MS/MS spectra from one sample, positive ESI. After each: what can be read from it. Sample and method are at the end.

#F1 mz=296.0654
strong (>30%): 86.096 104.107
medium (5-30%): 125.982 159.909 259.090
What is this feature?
Tentatively Glycero-3-phosphocholine, C[N+](C)(C)CCOP(=O)([O-])OCC(O)CO or a related isomer (C8H20NO6P, [M+K]+). Estimated probability 0.53. RT 611 s. CE 50.
Assigned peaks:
  m/z 86.096 C5H12N+
  m/z 104.107 C5H14NO+
Ranked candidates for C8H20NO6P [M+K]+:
  0.49 Glycero-3-phosphocholine, C[N+](C)(C)CCOP(=O)([O-])OCC(O)CO
  0.51 not listed

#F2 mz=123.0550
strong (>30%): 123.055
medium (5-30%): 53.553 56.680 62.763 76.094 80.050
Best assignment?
The ion is C6H7N2O+. A better scan would help confirm this. RT 615 s. CE 50.

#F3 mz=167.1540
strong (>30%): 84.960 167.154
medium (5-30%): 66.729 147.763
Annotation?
Reads as inorganic or metal-containing ion. A better scan would help confirm this. Estimated probability 0.78. The spectrum may be mixed. RT 614 s. CE 50.

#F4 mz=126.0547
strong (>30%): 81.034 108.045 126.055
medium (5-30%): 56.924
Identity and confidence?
Likely formula C6H7NO2 ([M+H]+, ion C6H8NO2+). Estimated probability 0.74. The spectrum may be mixed. RT 612 s. CE 50.
Assigned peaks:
  m/z 81.034 C5H5O+ (CH3NO lost)
  m/z 108.045 C6H6NO+ (H2O lost)
  m/z 126.055 C6H8NO2+ precursor
Ranked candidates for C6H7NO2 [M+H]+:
  0.07 3,4-dihydroazepine-2,7-dione, O=C1C=CCCC(=O)N1
  0.03 1,4-oxazepin-7-ylmethanol, OCC1=CC=NC=CO1
  0.90 not listed

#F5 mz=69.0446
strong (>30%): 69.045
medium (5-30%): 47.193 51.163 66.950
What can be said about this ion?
The ion is C3H5N2+. This ion alone may not settle the call. RT 613 s. CE 50.

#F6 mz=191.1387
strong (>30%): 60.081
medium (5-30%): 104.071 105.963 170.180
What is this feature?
Likely formula C8H18N2O3 ([M+H]+, ion C8H19N2O3+). Estimated probability 0.74. RT 614 s. CE 50.
Assigned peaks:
  m/z 60.081 C3H10N+
  m/z 104.071 C4H10NO2+ (C4H9NO lost)

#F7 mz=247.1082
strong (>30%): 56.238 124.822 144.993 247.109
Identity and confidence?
The ion is C8H20N2NaO3S+. This ion alone may not settle the call. RT 612 s. CE 50.

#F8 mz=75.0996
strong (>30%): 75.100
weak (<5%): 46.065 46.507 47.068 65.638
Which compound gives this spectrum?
The ion is C4H12N+. The selected precursor is its M+1 isotope peak. RT 612 s. CE 50.

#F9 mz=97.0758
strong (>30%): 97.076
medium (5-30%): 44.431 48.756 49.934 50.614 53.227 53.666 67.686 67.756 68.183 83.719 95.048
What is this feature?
The ion is C5H9N2+. A better scan would help confirm this. RT 613 s. CE 50.

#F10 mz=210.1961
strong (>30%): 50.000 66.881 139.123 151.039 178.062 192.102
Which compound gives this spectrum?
The ion is C12H24N3+. A better scan would help confirm this. Some main peaks are unassigned, so the spectrum may be mixed. The spectrum may be mixed. RT 614 s. CE 50.

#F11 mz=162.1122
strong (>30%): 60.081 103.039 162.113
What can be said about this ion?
The ion is C7H16NO3+. A better scan would help confirm this. Estimated probability 0.98. RT 611 s. CE 50.
Assigned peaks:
  m/z 60.081 C3H10N+
  m/z 103.039 C4H7O3+ (C3H9N lost)
  m/z 162.113 C7H16NO3+ precursor

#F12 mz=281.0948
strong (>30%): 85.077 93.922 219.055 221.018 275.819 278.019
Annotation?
The ion is C8H20NNaO6P+. The selected precursor is its M+1 isotope peak. RT 615 s. CE 50.

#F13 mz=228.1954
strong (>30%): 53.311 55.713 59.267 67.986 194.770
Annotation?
Best ion formula, uncertain: C13H26NO2+. A better scan would help confirm this. Some main peaks are unassigned, so the spectrum may be mixed. The spectrum may be mixed. RT 616 s. CE 50.

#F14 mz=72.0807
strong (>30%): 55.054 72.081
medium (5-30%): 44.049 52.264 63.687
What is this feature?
Likely formula C4H9N ([M+H]+, ion C4H10N+). Estimated probability 0.88. RT 611 s. CE 50.
Assigned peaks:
  m/z 44.049 C2H6N+ (C2H4 lost)
  m/z 55.054 C4H7+ (NH3 lost)
  m/z 72.081 C4H10N+ precursor
Ranked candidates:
  0.22 Pyrrolidine, C1CCNC1 as [M+H]+
  0.03 1-aminobutan-2-ol, CCC(O)CN as [M+H-H2O]+
  0.75 not listed

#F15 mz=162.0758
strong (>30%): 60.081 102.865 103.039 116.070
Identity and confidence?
Likely formula C6H11NO4 ([M+H]+, ion C6H12NO4+). Estimated probability 0.85. The spectrum may be mixed. RT 613 s. CE 50.
Assigned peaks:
  m/z 60.081 C3H10N+
  m/z 103.039 C4H7O3+ (C2H5NO lost)
  m/z 116.070 C5H10NO2+ (CH2O2 lost)
Ranked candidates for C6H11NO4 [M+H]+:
  0.32 CC(CC(N)C(=O)O)C(=O)O
  0.68 not listed

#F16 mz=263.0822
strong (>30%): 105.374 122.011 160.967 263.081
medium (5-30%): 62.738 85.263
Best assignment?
The ion is C8H20KN2O3S+. This ion alone may not settle the call. RT 615 s. CE 50.

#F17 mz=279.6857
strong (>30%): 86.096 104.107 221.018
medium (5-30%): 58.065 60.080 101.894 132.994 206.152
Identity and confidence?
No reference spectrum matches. Formula: undetermined. Fragments with one fitting formula: 60.080 C3H10N+, 58.065 C3H8N+. The spectrum may be mixed. RT 614 s. CE 50.

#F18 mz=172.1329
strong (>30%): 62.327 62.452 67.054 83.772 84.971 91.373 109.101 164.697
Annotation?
The ion is C9H18NO2+. Some main peaks are unassigned, so the spectrum may be mixed. RT 611 s. CE 50.

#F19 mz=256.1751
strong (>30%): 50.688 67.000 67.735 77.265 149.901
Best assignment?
The ion is C10H26NO6+. This ion alone may not settle the call. Some main peaks are unassigned, so the spectrum may be mixed. RT 616 s. CE 50.

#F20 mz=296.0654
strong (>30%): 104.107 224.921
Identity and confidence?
[M+K]+ of C8H20NO6P, probably Glycero-3-phosphocholine, C[N+](C)(C)CCOP(=O)([O-])OCC(O)CO. This ion alone may not settle the call. Estimated probability 0.85. RT 615 s. CE 50.
Assigned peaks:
  m/z 104.107 C5H14NO+ choline

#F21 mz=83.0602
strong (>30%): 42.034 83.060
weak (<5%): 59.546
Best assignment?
The ion is C4H7N2+. A better scan would help confirm this. Estimated probability 0.98. RT 614 s. CE 50.
Assigned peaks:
  m/z 42.034 C2H4N+ (C2H3N lost)
  m/z 83.060 C4H7N2+ precursor

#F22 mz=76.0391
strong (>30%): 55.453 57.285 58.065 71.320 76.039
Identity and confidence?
Best ion formula, uncertain: C2H6NO2+. A better scan would help confirm this. Some main peaks are unassigned, so the spectrum may be mixed. RT 614 s. CE 50.

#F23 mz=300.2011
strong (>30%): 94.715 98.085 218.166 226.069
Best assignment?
Best ion formula, uncertain: C12H30NO7+. This ion alone may not settle the call. Some main peaks are unassigned, so the spectrum may be mixed. RT 612 s. CE 50.

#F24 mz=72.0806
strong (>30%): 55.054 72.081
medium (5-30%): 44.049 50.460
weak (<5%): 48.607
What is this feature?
Likely formula C4H9N ([M+H]+, ion C4H10N+). Estimated probability 0.88. RT 616 s. CE 50.
Assigned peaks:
  m/z 44.049 C2H6N+ (C2H4 lost)
  m/z 55.054 C4H7+ (NH3 lost)
  m/z 72.081 C4H10N+ precursor
Ranked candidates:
  0.22 Pyrrolidine, C1CCNC1 as [M+H]+
  0.03 1-aminobutan-2-ol, CCC(O)CN as [M+H-H2O]+
  0.75 not listed

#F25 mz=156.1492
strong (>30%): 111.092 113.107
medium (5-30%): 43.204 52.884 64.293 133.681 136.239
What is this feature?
The ion is C8H18N3+. Estimated probability 1.00. RT 614 s. CE 50.
Assigned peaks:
  m/z 111.092 C6H11N2+ (C2H7N lost)
  m/z 113.107 C6H13N2+ (C2H5N lost)

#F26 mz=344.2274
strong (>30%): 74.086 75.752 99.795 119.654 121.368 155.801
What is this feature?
Best ion formula, uncertain: C14H34NO8+. A better scan would help confirm this. Some main peaks are unassigned, so the spectrum may be mixed. RT 613 s. CE 50.

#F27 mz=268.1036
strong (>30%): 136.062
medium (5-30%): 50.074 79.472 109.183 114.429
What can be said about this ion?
The ion is C10H14N5O4+. A better scan would help confirm this. Estimated probability 0.97. RT 615 s. CE 50.
Assigned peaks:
  m/z 136.062 C5H6N5+
Ranked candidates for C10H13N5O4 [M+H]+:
  0.14 2-(hydroxymethyl)-5-(2-imino-1H-purin-9-yl)oxolane-3,4-diol, N=c1nc2c(c[nH]1)ncn2C1OC(CO)C(O)C1O
  0.04 2-(6-aminopurin-9-yl)oxane-3,4,5-triol, Nc1ncnc2c1ncn2C1OCC(O)C(O)C1O
  0.03 Adenosine, Nc1ncnc2c1ncn2C1OC(CO)C(O)C1O
  0.79 not listed

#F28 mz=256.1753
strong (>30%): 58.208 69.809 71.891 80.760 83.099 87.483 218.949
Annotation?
The ion is C10H26NO6+. This ion alone may not settle the call. Some main peaks are unassigned, so the spectrum may be mixed. RT 610 s. CE 50.

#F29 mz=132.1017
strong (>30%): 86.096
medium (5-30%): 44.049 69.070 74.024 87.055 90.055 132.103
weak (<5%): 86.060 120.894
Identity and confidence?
[M+H]+ of C6H13NO2; probably Leucine, CC(C)CC(N)C(=O)O or a near isomer. Estimated probability 0.80. RT 613 s. CE 50.
Assigned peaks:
  m/z 44.049 C2H6N+ (C4H8O2 lost)
  m/z 69.070 C5H9+ (CH5NO2 lost)
  m/z 74.024 C2H4NO2+ (C4H10 lost)
  m/z 86.060 C4H8NO+ (C2H6O lost)
  m/z 86.096 C5H12N+ (CH2O2 lost)
  m/z 90.055 C3H8NO2+ (C3H6 lost)
  m/z 132.103 C6H14NO2+ precursor
Ranked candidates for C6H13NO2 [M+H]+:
  0.80 Leucine, CC(C)CC(N)C(=O)O
  0.20 not listed

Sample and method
Species: Homo sapiens (uninfected)
MS platform: Thermo Orbitrap Exploris 240
Health: uninfected
Material: red blood cells
Time: 12 h
Treatment: vehicle (DMSO)
Sample: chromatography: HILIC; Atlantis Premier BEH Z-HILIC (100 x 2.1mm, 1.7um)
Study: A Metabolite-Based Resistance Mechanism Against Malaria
